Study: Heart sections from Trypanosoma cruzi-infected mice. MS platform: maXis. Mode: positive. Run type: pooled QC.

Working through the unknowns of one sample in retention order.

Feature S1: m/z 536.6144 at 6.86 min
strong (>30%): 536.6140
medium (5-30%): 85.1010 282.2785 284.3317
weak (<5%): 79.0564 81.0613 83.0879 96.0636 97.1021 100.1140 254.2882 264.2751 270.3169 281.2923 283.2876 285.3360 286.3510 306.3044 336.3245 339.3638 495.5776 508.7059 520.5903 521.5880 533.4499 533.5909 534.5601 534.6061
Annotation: Best ion formula, uncertain: C37H78N+.

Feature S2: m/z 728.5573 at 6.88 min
strong (>30%): 86.0979 [C5H12N+] 184.0747
medium (5-30%): 81.0706 [C6H9+] 95.0865 [C7H11+] 125.0018 339.2897 [C21H39O3+]
weak (<5%): 79.0561 [C6H7+] 83.0863 91.0572 93.0722 104.1069 107.0866 185.0774 363.2881 [C23H39O3+]
Annotation: Best ion formula, uncertain: C41H79NO7P+. (p = 0.88)

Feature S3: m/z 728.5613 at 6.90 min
strong (>30%): 86.0984 [C5H12N+] 184.0753
medium (5-30%): 81.0717 [C6H9+] 93.0719 95.0876 125.0020 339.2917 [C21H39O3+]
weak (<5%): 79.0555 [C6H7+] 83.0872 91.0563 121.1036 185.0776 266.2870 337.2764 363.2902
Annotation: Best ion formula, uncertain: C41H79NO7P+. (p = 0.88)

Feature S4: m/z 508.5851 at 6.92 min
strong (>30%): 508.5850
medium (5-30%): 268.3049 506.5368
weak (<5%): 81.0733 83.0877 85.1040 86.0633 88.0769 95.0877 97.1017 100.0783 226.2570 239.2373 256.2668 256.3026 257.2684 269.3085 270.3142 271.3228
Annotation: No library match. No confident formula. Small ions: 97.1017 C7H13+, 88.0769 C4H10NO+.

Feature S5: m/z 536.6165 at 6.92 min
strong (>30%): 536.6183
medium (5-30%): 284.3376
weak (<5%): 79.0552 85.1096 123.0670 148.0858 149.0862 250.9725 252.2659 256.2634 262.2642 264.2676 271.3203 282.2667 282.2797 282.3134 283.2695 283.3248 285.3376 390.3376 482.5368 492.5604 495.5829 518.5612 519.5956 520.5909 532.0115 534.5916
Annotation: Best ion formula, uncertain: C37H78N+. A better scan would help confirm this.

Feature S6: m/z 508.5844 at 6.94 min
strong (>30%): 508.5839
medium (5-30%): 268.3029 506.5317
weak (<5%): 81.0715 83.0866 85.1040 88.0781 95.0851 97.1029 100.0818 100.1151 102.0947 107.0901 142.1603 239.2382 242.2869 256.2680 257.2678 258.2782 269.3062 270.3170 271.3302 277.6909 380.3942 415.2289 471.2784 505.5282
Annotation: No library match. No confident formula. Small ions: 97.1029 C7H13+, 83.0866 C6H11+, 81.0715 C6H9+.

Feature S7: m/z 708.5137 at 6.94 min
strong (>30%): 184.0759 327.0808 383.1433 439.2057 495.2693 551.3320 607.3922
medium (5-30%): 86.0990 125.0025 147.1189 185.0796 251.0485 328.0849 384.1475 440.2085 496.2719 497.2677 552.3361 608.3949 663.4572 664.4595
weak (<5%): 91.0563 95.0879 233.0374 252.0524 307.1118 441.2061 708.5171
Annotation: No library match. Ranked ion formulas (unconfirmed): C37H75NO9P+ 0.12. Precursor loses C2H7N to 663.4572.

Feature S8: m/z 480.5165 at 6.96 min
strong (>30%): 480.5148 [C32H66NO+ (precursor)]
medium (5-30%): 88.0774 [C4H10NO+] 102.0937 228.2352 [C14H30NO+] 256.2651 [C16H34NO+] 257.2687
weak (<5%): 81.0722 83.0878 84.0849 85.1030 [C6H13+] 89.0830 95.0863 [C7H11+] 97.1028 [C7H13+] 114.0949 116.1094 130.1241 172.1698 [C10H22NO+] 229.2336 242.2530 242.2879 256.2148 284.2951 [C18H38NO+] 285.3062 298.3167 304.7786 312.3364 326.3444 478.5027
Annotation: C32H66NO+; most likely C32H65NO as [M+H]+. No structure assigned. Class: Fatty Acyls. (p = 0.98).
Structure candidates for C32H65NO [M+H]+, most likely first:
- N-hexadecylhexadecanamide, CCCCCCCCCCCCCCCCNC(=O)CCCCCCCCCCCCCCC 0.30
- N-octadecyltetradecanamide, CCCCCCCCCCCCCCCCCCNC(=O)CCCCCCCCCCCCC 0.29
- N-tetradecyloctadecanamide, CCCCCCCCCCCCCCCCCC(=O)NCCCCCCCCCCCCCC 0.03
- something else 0.38
